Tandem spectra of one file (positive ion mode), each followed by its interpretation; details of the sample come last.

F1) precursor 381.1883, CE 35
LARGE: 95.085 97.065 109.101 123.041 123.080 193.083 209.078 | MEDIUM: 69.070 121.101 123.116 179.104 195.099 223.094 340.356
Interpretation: Ion C18H30NaO7+, likely [M+Na]+ of C18H30O7; structure open. RT = 990 s.
Peak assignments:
  69.070: C5H9+
  95.085: C7H11+
  97.065: C6H9O+
  109.101: C8H13+
  121.101: C9H13+
  123.041: C5H8NaO2+
  123.080: C8H11O+
  123.116: C9H15+
  179.104: C9H16NaO2+
  193.083: C9H14NaO3+
  195.099: C9H16NaO3+
  209.078: C9H14NaO4+
  223.094: C10H16NaO4+

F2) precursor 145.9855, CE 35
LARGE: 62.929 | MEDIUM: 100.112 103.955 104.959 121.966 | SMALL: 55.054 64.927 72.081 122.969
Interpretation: Reads as inorganic or metal-containing ion. RT = 968 s

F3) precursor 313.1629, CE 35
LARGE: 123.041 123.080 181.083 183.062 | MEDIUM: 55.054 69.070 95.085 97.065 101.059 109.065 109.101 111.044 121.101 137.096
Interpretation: Ion C14H26NaO6+, likely [M+Na]+ of C14H26O6; structure open. RT = 973 s.
Peak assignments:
  55.054: C4H7+
  69.070: C5H9+
  95.085: C7H11+
  97.065: C6H9O+
  101.059: C5H9O2+
  109.065: C7H9O+
  109.101: C8H13+
  111.044: C6H7O2+
  121.101: C9H13+
  123.041: C5H8NaO2+
  123.080: C8H11O+
  137.096: C9H13O+
  181.083: C8H14NaO3+
  183.062: C7H12NaO4+

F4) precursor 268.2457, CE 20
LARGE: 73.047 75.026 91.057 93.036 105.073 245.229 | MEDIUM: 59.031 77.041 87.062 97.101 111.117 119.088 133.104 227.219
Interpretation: No annotation. RT = 970 s

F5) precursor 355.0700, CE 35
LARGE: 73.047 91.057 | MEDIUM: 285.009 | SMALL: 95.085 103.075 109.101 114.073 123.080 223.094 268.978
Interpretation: Reads as siloxane background ion. RT = 979 s

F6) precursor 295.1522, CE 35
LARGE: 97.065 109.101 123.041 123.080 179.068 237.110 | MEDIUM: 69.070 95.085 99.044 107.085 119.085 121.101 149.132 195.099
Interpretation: Ion C14H24NaO5+, likely [M+Na]+ of C14H24O5; structure open. This scan alone may not settle the call. RT = 987 s.
Peak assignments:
  69.070: C5H9+
  95.085: C7H11+
  97.065: C6H9O+
  99.044: C5H7O2+
  107.085: C8H11+
  109.101: C8H13+
  119.085: C9H11+
  121.101: C9H13+
  123.041: C5H8NaO2+
  123.080: C8H11O+
  149.132: C11H17+
  179.068: C8H12NaO3+
  195.099: C9H16NaO3+
  237.110: C11H18NaO4+ (loss of C3H6O)

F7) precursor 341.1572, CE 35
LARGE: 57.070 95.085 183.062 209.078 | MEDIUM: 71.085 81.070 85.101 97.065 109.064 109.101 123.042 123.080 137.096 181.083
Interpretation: Ion C15H26NaO7+, likely [M+Na]+ of C15H26O7; structure open. This scan alone may not settle the call. The spectrum may be mixed. RT = 979 s.
Peak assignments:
  57.070: C4H9+
  71.085: C5H11+
  81.070: C6H9+
  85.101: C6H13+
  95.085: C7H11+
  97.065: C6H9O+
  109.064: C7H9O+
  109.101: C8H13+
  123.042: C5H8NaO2+
  123.080: C8H11O+
  137.096: C9H13O+
  181.083: C8H14NaO3+
  183.062: C7H12NaO4+
  209.078: C9H14NaO4+

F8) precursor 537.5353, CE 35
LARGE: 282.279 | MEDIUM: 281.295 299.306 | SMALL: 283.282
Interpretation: [M+H]+ of C34H68N2O2; a weak lead is N-[2-(hexadecanoylamino)ethyl]hexadecanamide, CCCCCCCCCCCCCCCC(=O)NCCNC(=O)CCCCCCCCCCCCCCC or something close to it. Class: Fatty Acyls. RT = 984 s.
Peak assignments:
  281.295: C18H37N2+
  282.279: C18H36NO+
  299.306: C18H39N2O+
Chance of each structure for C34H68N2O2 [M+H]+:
  N-[2-(hexadecanoylamino)ethyl]hexadecanamide, CCCCCCCCCCCCCCCC(=O)NCCNC(=O)CCCCCCCCCCCCCCC 0.68
  something else 0.32

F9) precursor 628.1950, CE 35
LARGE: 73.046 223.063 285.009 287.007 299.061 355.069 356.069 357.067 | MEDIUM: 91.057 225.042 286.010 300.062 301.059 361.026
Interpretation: No annotation. RT = 979 s

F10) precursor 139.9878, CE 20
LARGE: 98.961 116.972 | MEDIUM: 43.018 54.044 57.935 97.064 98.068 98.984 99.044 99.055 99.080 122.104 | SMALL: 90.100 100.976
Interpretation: Reads as inorganic or metal-containing ion. RT = 978 s

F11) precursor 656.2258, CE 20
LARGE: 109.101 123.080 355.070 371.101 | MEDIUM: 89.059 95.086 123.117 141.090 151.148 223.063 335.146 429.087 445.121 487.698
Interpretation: Small ions: 151.148 C11H19+, 123.117 C9H15+, 123.080 C8H11O+, 109.101 C8H13+, 95.086 C7H11+, 89.059 C4H9O2+. RT = 983 s

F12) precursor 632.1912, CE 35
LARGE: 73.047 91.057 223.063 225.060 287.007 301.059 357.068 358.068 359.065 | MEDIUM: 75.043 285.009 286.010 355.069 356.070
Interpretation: Small ions: 75.043 C3H7O2+. RT = 981 s

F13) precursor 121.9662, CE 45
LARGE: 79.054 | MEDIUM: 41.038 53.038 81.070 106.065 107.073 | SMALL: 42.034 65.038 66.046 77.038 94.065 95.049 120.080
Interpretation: Not annotated. The spectrum may be mixed. RT = 975 s

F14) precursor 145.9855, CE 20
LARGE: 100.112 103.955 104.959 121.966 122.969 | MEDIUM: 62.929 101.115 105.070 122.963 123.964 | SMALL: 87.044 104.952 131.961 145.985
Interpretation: No annotation. RT = 976 s

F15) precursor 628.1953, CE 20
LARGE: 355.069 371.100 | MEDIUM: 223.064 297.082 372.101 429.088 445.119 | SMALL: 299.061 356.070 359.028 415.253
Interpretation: Reads as siloxane background ion. RT = 977 s

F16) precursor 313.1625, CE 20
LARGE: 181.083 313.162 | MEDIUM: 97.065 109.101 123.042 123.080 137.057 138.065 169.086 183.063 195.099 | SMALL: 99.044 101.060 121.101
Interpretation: Ion C14H26NaO6+, likely [M+Na]+ of C14H26O6; structure open. RT = 989 s.
Peak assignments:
  97.065: C6H9O+
  99.044: C5H7O2+
  101.060: C5H9O2+
  109.101: C8H13+
  121.101: C9H13+
  123.042: C5H8NaO2+
  123.080: C8H11O+
  137.057: C6H10NaO2+
  169.086: C9H13O3+
  181.083: C8H14NaO3+
  183.063: C7H12NaO4+
  195.099: C9H16NaO3+
  313.162: C14H26NaO6+ precursor

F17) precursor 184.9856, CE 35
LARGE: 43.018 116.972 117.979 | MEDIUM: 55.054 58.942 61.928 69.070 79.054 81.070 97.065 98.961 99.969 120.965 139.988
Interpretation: Reads as inorganic or metal-containing ion. RT = 975 s

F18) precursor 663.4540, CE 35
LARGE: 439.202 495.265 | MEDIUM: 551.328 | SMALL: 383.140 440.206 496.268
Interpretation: Likely Tris(2,4-di-tert-butylphenyl)phosphate, CC(C)(C)c1ccc(OP(=O)(Oc2ccc(C(C)(C)C)cc2C(C)(C)C)Oc2ccc(C(C)(C)C)cc2C(C)(C)C)c(C(C)(C)C)c1 (C42H63O4P, [M+H]+). Class: Organic phosphoric acids and derivatives. RT = 970 s.
Peak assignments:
  383.140: C22H24O4P+
  439.202: C26H32O4P+
  495.265: C30H40O4P+
  551.328: C34H48O4P+
Chance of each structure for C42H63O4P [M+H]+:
  Tris(2,4-di-tert-butylphenyl)phosphate, CC(C)(C)c1ccc(OP(=O)(Oc2ccc(C(C)(C)C)cc2C(C)(C)C)Oc2ccc(C(C)(C)C)cc2C(C)(C)C)c(C(C)(C)C)c1 0.82
  something else 0.18

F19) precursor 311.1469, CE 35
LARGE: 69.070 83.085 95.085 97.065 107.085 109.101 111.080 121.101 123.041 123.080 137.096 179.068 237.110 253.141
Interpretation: Ion formula probably C14H24NaO6+. This scan alone may not settle the call. RT = 983 s.
Peak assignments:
  69.070: C5H9+
  83.085: C6H11+
  95.085: C7H11+
  97.065: C6H9O+
  107.085: C8H11+
  109.101: C8H13+
  111.080: C7H11O+
  121.101: C9H13+
  123.041: C5H8NaO2+
  123.080: C8H11O+
  137.096: C9H13O+
  179.068: C8H12NaO3+
  237.110: C11H18NaO4+ (loss of C3H6O2)
  253.141: C12H22NaO4+ (loss of C2H2O2)

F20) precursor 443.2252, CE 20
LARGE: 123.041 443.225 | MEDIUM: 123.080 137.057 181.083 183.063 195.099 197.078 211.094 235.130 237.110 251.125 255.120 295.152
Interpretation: Ion C20H36NaO9+, likely [M+Na]+ of C20H36O9; structure open. RT = 981 s.
Peak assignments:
  123.041: C5H8NaO2+
  123.080: C8H11O+
  137.057: C6H10NaO2+
  181.083: C8H14NaO3+
  183.063: C7H12NaO4+
  195.099: C9H16NaO3+
  197.078: C8H14NaO4+
  211.094: C9H16NaO4+
  235.130: C12H20NaO3+
  237.110: C11H18NaO4+
  251.125: C12H20NaO4+
  255.120: C11H20NaO5+
  295.152: C14H24NaO5+
  443.225: C20H36NaO9+ precursor

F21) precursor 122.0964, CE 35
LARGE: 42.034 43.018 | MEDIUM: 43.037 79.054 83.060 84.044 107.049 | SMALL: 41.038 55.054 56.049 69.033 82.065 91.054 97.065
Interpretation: Ion formula probably C8H12N+. This scan alone may not settle the call. Much of the strong signal is not assigned to this ion. RT = 971 s

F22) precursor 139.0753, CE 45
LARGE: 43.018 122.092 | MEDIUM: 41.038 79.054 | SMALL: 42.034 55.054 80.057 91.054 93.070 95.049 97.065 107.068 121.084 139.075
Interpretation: Ion C8H11O2+, likely [M+H]+ of C8H10O2; structure open. The spectrum may be mixed. RT = 978 s.
Peak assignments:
  41.038: C3H5+ (loss of C5H6O2)
  43.018: C2H3O+ (loss of C6H8O)
  55.054: C4H7+ (loss of C4H4O2)
  79.054: C6H7+ (loss of C2H4O2)
  91.054: C7H7+ (loss of CH4O2)
  93.070: C7H9+ (loss of CH2O2)
  95.049: C6H7O+ (loss of C2H4O)
  97.065: C6H9O+ (loss of C2H2O)
  139.075: C8H11O2+ precursor
Chance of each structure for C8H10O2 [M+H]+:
  2-Acetyl-3,5-dimethylfuran, CC(=O)c1oc(C)cc1C 0.06
  3-Acetyl-2,5-dimethylfuran, CC(=O)c1cc(C)oc1C 0.03
  1-(4,5-dimethylfuran-2-yl)ethanone, CC(=O)c1cc(C)c(C)o1 0.03
  something else 0.88

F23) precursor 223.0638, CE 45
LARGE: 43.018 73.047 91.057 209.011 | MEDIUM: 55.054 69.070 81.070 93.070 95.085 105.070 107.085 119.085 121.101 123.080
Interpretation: Small ions: 119.085 C9H11+, 107.085 C8H11+, 105.070 C8H9+, 95.085 C7H11+, 93.070 C7H9+, 81.070 C6H9+, 69.070 C5H9+, 55.054 C4H7+, 43.018 C2H3O+. RT = 982 s

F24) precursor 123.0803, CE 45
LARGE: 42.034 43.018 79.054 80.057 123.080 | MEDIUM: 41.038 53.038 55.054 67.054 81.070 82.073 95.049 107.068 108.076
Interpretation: The ion is C8H11O+. The spectrum may be mixed. RT = 972 s.
Peak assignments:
  41.038: C3H5+ (loss of C5H6O)
  43.018: C2H3O+ (loss of C6H8)
  53.038: C4H5+ (loss of C4H6O)
  55.054: C4H7+ (loss of C4H4O)
  67.054: C5H7+ (loss of C3H4O)
  79.054: C6H7+ (loss of C2H4O)
  81.070: C6H9+ (loss of C2H2O)
  95.049: C6H7O+ (loss of C2H4)
  123.080: C8H11O+ precursor

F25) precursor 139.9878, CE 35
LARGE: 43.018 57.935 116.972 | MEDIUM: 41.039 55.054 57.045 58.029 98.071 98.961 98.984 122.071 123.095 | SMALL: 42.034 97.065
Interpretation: Reads as inorganic or metal-containing ion. This scan alone may not settle the call. RT = 964 s

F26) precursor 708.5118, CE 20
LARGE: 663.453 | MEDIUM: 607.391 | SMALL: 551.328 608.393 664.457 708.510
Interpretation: Precursor loses C2H7N to 663.453. Candidate ion formulas, none certain: C44H71NO4P+, score 0.40. RT = 967 s

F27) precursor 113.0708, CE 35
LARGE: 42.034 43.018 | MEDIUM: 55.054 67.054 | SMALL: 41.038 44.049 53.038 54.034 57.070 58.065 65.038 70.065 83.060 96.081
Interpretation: Ion C5H9N2O+, likely [M+H]+ of C5H8N2O; structure open. RT = 970 s.
Peak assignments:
  41.038: C3H5+ (loss of C2H4N2O)
  42.034: C2H4N+ (loss of C3H5NO)
  43.018: C2H3O+ (loss of C3H6N2)
  53.038: C4H5+ (loss of CH4N2O)
  54.034: C3H4N+ (loss of C2H5NO)
  55.054: C4H7+ (loss of CH2N2O)
  70.065: C4H8N+ (loss of HNCO)
  83.060: C4H7N2+ (loss of CH2O)

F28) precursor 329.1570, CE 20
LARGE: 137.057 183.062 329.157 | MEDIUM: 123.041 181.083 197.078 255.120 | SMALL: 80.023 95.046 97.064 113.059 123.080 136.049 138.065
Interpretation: Ion formula probably C14H26NaO7+. Another ion of the same compound would help confirm this. RT = 988 s.
Peak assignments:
  95.046: C4H8NaO+
  97.064: C6H9O+
  113.059: C6H9O2+
  123.041: C5H8NaO2+
  123.080: C8H11O+
  137.057: C6H10NaO2+
  181.083: C8H14NaO3+
  183.062: C7H12NaO4+
  197.078: C8H14NaO4+
  255.120: C11H20NaO5+ (loss of C3H6O2)
  329.157: C14H26NaO7+ precursor

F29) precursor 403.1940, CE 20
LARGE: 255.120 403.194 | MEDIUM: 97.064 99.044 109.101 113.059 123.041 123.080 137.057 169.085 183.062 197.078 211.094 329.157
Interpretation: Ion formula probably C17H32NaO9+. RT = 987 s.
Peak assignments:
  97.064: C6H9O+
  99.044: C5H7O2+
  109.101: C8H13+
  113.059: C6H9O2+
  123.041: C5H8NaO2+
  123.080: C8H11O+
  137.057: C6H10NaO2+
  169.085: C9H13O3+
  183.062: C7H12NaO4+
  197.078: C8H14NaO4+
  211.094: C9H16NaO4+
  255.120: C11H20NaO5+
  329.157: C14H26NaO7+ (loss of C3H6O2)
  403.194: C17H32NaO9+ precursor

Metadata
Species: Homo sapiens
Mass spectrometer: Thermo Orbitrap Fusion Lumos Tribrid
Health: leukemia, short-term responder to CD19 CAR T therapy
Method: reversed-phase positive mode
Treatment: untreated control
Material: CAR-T cells
Run details: outcome: Short term responders
Project: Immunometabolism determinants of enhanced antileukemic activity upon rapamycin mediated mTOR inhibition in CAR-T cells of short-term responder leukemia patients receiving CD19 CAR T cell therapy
